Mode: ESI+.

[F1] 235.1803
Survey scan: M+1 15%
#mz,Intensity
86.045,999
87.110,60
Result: Best ion formula, uncertain: C14H23N2O+. Much of the strong signal is not assigned to this ion. RT = 29.1 min Energy setting: 35.

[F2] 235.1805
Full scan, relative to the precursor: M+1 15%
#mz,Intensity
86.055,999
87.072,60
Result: Best ion formula, uncertain: C14H23N2O+. This scan alone may not settle the call. Much of the strong signal is not assigned to this ion. RT = 29.6 min Energy setting: 35.

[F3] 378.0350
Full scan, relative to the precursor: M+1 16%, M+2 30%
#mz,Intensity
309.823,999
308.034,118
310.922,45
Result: Reads as inorganic or metal-containing ion. This scan alone may not settle the call. RT = 29.4 min Energy setting: 35.

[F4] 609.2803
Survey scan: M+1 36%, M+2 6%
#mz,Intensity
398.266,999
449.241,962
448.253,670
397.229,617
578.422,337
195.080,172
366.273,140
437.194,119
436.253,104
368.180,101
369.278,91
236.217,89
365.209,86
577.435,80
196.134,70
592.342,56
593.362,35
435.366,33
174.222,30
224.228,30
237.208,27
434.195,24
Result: Best ion formula, uncertain: C33H41N2O9+. This scan alone may not settle the call. RT = 29.4 min Energy setting: 35.

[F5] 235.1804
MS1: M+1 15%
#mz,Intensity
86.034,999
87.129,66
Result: Best ion formula, uncertain: C14H23N2O+. This scan alone may not settle the call. Much of the strong signal is not assigned to this ion. RT = 29.7 min Energy setting: 35.

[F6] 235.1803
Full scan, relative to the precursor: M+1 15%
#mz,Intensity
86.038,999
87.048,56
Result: Best ion formula, uncertain: C14H23N2O+. Much of the strong signal is not assigned to this ion. RT = 29.2 min Energy setting: 35.

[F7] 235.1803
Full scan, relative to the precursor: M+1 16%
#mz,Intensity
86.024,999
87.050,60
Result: Best ion formula, uncertain: C14H23N2O+. Much of the strong signal is not assigned to this ion. RT = 29.7 min Energy setting: 35.

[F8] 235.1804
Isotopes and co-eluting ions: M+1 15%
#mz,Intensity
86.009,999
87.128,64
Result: Best ion formula, uncertain: C14H23N2O+. This scan alone may not settle the call. Much of the strong signal is not assigned to this ion. RT = 29.8 min Energy setting: 35.

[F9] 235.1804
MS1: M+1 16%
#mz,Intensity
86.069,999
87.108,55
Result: Best ion formula, uncertain: C14H23N2O+. Much of the strong signal is not assigned to this ion. RT = 29.6 min Energy setting: 35.

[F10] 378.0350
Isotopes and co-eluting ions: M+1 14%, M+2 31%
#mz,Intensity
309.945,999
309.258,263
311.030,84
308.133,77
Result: Reads as inorganic or metal-containing ion. This scan alone may not settle the call. RT = 29.3 min Energy setting: 35.

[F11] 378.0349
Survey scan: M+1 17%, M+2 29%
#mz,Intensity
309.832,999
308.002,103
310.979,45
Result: Reads as inorganic or metal-containing ion. This scan alone may not settle the call. RT = 29.5 min Energy setting: 35.

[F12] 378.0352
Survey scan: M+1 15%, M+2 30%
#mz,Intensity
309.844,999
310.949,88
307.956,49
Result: Reads as inorganic or metal-containing ion. This scan alone may not settle the call. RT = 29.7 min Energy setting: 35.

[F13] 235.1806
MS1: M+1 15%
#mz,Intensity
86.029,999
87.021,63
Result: Best ion formula, uncertain: C14H23N2O+. Much of the strong signal is not assigned to this ion. RT = 29.5 min Energy setting: 35.

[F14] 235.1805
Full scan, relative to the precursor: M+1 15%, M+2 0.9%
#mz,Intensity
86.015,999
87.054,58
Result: Best ion formula, uncertain: C14H23N2O+. This scan alone may not settle the call. RT = 29.7 min Energy setting: 35.
Peak formulas, by exact mass: 87.054: C3H7N2O+

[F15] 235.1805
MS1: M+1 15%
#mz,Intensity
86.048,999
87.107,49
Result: Best ion formula, uncertain: C14H23N2O+. This scan alone may not settle the call. RT = 29.6 min Energy setting: 35.

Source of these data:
Listed for the study as a whole: Jatropha curcas, blank sample
Instrument: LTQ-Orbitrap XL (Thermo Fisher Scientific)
Sample metadata: tissue: fruit; dev stage: stage 4; isolate: KDRI2022_SE15_JC0004; organism: Jatropha curcas
Data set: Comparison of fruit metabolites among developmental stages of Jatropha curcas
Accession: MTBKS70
